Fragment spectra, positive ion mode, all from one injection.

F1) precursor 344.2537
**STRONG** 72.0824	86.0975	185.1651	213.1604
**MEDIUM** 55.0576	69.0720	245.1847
Tentatively Val-Leu-Ile, CCC(C)C(NC(=O)C(CC(C)C)NC(=O)C(N)C(C)C)C(=O)O or a related isomer (C17H33N3O4, [M+H]+). Observed at 654 s.
Peak assignments: 86.0975 = C5H12N+; 185.1651 = C10H21N2O+; 213.1604 = C11H21N2O2+; 245.1847 = C12H25N2O3+ (loss of C5H9NO)
Possible structures for C17H33N3O4 [M+H]+ (probability): Val-Ile-Ile, CCC(C)C(NC(=O)C(NC(=O)C(N)C(C)C)C(C)CC)C(=O)O (0.06); Val-Ile-Leu, CCC(C)C(NC(=O)C(N)C(C)C)C(=O)NC(CC(C)C)C(=O)O (0.04); Val-Leu-Ile, CCC(C)C(NC(=O)C(CC(C)C)NC(=O)C(N)C(C)C)C(=O)O (0.03); none of these (0.87)

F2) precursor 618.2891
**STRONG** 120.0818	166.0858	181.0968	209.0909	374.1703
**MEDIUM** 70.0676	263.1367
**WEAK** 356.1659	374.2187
Likely formula C33H39N5O7 ([M+H]+, ion C33H40N5O7+). Observed at 654 s.
Peak assignments: 120.0818 = C8H10N+; 166.0858 = C9H12NO2+; 181.0968 = C9H13N2O2+; 356.1659 = C24H22NO2+; 374.1703 = C19H24N3O5+
Possible structures for C33H39N5O7 [M+H]+ (probability): O=C1CCC(C(=O)N2CCCC2C(=O)NC(Cc2ccccc2)C(=O)N2CCCC2C(=O)NC(Cc2ccccc2)C(=O)O)N1 (in silico) (0.14); none of these (0.86)

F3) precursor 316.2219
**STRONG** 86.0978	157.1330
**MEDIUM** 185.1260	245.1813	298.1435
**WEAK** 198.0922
Ion formula probably C15H30N3O4+. A better scan would help confirm this. Observed at 655 s.

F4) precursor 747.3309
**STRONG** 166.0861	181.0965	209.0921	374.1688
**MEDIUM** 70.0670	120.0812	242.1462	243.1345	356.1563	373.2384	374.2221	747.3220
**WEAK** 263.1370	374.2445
Ion formula probably C38H47N6O10+. A better scan would help confirm this. Observed at 656 s.
Peak assignments: 120.0812 = C8H10N+; 166.0861 = C9H12NO2+; 181.0965 = C9H13N2O2+; 209.0921 = C10H13N2O3+; 242.1462 = C6H20N5O5+; 374.2445 = C21H32N3O3+

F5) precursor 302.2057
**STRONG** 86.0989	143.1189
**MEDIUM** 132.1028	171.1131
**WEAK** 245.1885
Ion formula probably C14H28N3O4+. This spectrum alone may not be enough to confirm it. Observed at 657 s.
Peak assignments: 132.1028 = C6H14NO2+; 143.1189 = C7H15N2O+; 171.1131 = C8H15N2O2+

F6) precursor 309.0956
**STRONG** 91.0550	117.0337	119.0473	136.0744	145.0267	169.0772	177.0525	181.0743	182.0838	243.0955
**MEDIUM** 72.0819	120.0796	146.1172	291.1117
Fragments with one fitting formula: 91.0550 C7H7+, 72.0819 C4H10N+. Often a marker: 91.0550 (benzyl or tropylium); isomers are possible. Observed at 658 s.

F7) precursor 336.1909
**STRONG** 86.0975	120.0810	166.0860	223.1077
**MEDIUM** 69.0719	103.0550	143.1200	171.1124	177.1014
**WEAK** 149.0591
Tentatively Ile-Gly-Phe, CCC(C)C(N)C(=O)NCC(=O)NC(Cc1ccccc1)C(=O)O or a related isomer (C17H25N3O4, [M+H]+). Likely class: Polypeptides. Observed at 659 s.
Peak assignments: 86.0975 = C5H12N+; 103.0550 = C8H7+; 120.0810 = C8H10N+; 149.0591 = C9H9O2+; 166.0860 = C9H12NO2+; 171.1124 = C8H15N2O2+; 177.1014 = C10H13N2O+; 223.1077 = C11H15N2O3+
Possible structures for C17H25N3O4 [M+H]+ (probability): Ile-Gly-Phe, CCC(C)C(N)C(=O)NCC(=O)NC(Cc1ccccc1)C(=O)O (0.59); Leu-Gly-Phe, CC(C)CC(N)C(=O)NCC(=O)NC(Cc1ccccc1)C(=O)O (0.15); none of these (0.26)

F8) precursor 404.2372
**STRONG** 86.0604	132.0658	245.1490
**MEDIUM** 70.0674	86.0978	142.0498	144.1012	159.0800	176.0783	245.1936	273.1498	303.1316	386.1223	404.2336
Fragments with one fitting formula: 142.0498 C6H8NO3+, 132.0658 C5H10NO3+, 86.0604 C4H8NO+. Observed at 659 s.

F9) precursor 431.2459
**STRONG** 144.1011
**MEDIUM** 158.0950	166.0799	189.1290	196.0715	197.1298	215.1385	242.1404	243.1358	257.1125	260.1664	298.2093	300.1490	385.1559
No annotation. Observed at 659 s.

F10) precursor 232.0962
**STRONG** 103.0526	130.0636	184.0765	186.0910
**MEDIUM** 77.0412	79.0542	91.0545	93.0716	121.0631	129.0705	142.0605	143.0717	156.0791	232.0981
Likely formula C13H13NO3 ([M+H]+, ion C13H14NO3+). Likely class: Carboxylic acids and derivatives. Observed at 660 s.
Peak assignments: 79.0542 = C6H7+; 91.0545 = C7H7+; 129.0705 = C10H9+; 184.0765 = C12H10NO+ (loss of CH4O2); 186.0910 = C12H12NO+ (loss of CH2O2); 232.0981 = precursor
Possible structures for C13H13NO3 [M+H]+ (probability): 2-(furan-2-ylamino)-3-phenylpropanoic acid, O=C(O)C(Cc1ccccc1)Nc1ccco1 (0.14); O=C(O)C(Cc1ccccc1)N1CC=CC1=O (in silico) (0.14); 2-(but-3-ynoylamino)-3-phenylpropanoic acid, C#CCC(=O)NC(Cc1ccccc1)C(=O)O (0.03); none of these (0.69)

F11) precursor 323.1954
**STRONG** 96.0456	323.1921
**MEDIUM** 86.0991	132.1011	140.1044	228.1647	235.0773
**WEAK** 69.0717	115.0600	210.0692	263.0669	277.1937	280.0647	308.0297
Fragments with one fitting formula: 96.0456 C5H6NO+. Observed at 660 s.

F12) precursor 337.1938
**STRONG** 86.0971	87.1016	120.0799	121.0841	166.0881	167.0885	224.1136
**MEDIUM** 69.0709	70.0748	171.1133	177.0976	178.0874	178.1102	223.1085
Tentatively Ile-Gly-Phe, CCC(C)C(N)C(=O)NCC(=O)NC(Cc1ccccc1)C(=O)O or a related isomer (C17H25N3O4, [M+H]+). Likely class: Polypeptides. What was isolated is the M+1 isotope of that ion. Observed at 660 s.

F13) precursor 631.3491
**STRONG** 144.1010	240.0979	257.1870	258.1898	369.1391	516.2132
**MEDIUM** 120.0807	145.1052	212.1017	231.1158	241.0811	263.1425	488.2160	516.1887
Fragments with one fitting formula: 120.0807 C8H10N+. Observed at 660 s.

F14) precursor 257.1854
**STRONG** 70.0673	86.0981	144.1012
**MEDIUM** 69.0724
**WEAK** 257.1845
Likely formula C13H24N2O3 ([M+H]+, ion C13H25N2O3+). Much of the strong signal is not assigned to this ion. Observed at 661 s.

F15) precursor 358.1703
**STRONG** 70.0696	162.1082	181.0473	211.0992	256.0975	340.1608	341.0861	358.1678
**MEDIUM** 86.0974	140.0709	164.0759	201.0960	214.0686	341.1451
Ion formula probably C17H25N3NaO4+. Another ion of the same compound would help confirm this. Observed at 661 s.

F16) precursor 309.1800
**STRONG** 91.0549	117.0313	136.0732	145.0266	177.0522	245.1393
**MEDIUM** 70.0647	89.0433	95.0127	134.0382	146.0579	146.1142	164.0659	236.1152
Ion formula probably C16H25N2O4+. Observed at 662 s.

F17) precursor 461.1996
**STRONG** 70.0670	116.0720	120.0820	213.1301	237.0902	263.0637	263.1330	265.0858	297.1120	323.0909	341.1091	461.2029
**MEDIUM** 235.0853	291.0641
Ion formula probably C22H29N4O7+. A better scan would help confirm this. Observed at 662 s.
Peak assignments: 120.0820 = C8H10N+; 235.0853 = C15H11N2O+; 237.0902 = C16H13O2+; 263.0637 = C7H11N4O7+; 265.0858 = C17H13O3+; 323.0909 = C19H15O5+; 341.1091 = C13H17N4O7+; 461.2029 = precursor

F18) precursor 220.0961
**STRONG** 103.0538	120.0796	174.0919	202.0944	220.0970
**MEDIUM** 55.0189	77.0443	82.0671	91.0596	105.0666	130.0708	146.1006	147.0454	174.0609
Ion formula C12H14NO3+; adduct and structure open. Observed at 663 s.

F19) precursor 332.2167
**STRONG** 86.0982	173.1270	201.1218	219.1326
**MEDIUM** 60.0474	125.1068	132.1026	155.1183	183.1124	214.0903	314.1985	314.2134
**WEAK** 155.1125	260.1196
Ion formula probably C15H30N3O5+. This spectrum alone may not be enough to confirm it. Observed at 663 s.

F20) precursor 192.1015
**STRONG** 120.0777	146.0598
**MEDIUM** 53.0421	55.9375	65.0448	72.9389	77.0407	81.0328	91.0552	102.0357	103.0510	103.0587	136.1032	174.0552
Ion formula probably C11H14NO2+. Much of the strong signal is not assigned to this ion. Observed at 664 s.

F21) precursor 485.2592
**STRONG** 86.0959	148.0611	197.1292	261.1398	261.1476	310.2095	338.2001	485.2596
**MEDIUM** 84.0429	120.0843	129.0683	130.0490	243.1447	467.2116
Fragments with one fitting formula: 86.0959 C5H12N+. Often a marker: 86.0959 (leucine or isoleucine immonium); isomers are possible. Observed at 664 s.

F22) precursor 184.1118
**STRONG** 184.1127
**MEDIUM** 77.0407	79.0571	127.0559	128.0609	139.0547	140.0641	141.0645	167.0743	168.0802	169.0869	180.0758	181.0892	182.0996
Ion formula probably C13H14N+. This spectrum alone may not be enough to confirm it. Observed at 665 s.

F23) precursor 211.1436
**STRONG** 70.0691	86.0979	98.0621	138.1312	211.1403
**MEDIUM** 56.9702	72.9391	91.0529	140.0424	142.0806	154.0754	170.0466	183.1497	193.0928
Ion formula C11H19N2O2+; adduct and structure open. Much of the strong signal is not assigned to this ion. Observed at 665 s.

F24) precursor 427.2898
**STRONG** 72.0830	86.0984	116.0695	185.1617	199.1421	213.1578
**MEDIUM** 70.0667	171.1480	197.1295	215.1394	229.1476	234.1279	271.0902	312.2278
Ion formula C21H39N4O5+; adduct and structure open. A better scan would help confirm this. Observed at 665 s.

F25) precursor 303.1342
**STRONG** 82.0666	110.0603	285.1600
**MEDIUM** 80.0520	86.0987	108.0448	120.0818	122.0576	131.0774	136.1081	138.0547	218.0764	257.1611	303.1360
Ion formula probably C16H19N2O4+. A better scan would help confirm this. Observed at 666 s.

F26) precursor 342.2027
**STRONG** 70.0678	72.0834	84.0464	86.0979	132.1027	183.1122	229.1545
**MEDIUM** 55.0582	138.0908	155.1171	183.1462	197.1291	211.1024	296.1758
Likely formula C16H27N3O5 ([M+H]+, ion C16H28N3O5+). Likely class: Carboxylic acids and derivatives. Observed at 668 s.
Peak assignments: 132.1027 = C6H14NO2+; 138.0908 = C8H12NO+; 155.1171 = C8H15N2O+; 183.1122 = C9H15N2O2+; 197.1291 = C10H17N2O2+; 229.1545 = C11H21N2O3+
Possible structures for C16H27N3O5 [M+H]+ (probability): CC(C)CC(NC(=O)C(NC(=O)C1CCC(=O)N1)C(C)C)C(=O)O (in silico) (0.09); CCC(C)C(NC(=O)C(NC(=O)C1CCC(=O)N1)C(C)C)C(=O)O (in silico) (0.04); none of these (0.87)

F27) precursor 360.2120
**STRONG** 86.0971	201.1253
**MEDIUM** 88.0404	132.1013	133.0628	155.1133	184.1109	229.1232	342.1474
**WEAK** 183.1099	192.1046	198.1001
Ion formula C16H30N3O6+; adduct and structure open. A better scan would help confirm this. Observed at 668 s.

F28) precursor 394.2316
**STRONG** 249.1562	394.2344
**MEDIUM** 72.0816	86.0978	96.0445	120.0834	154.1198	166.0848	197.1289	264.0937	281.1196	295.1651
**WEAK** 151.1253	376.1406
Fragments with one fitting formula: 72.0816 C4H10N+. Observed at 668 s.

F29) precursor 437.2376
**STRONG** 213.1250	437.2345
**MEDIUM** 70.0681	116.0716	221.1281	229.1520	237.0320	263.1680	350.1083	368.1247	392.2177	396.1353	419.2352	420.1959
Mass differences fit CH3NO to 392.2177. Fragments with one fitting formula: 116.0716 C5H10NO2+. Observed at 668 s.

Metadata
Source given for the study: vinegar
Mass spectrometer: Agilent 5977B,  TripleTOF5600
Material: commercial vinegar
Dataset: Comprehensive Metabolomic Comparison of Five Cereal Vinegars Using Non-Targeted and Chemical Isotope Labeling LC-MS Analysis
Tags: GC-MS, LC-MS
Accession: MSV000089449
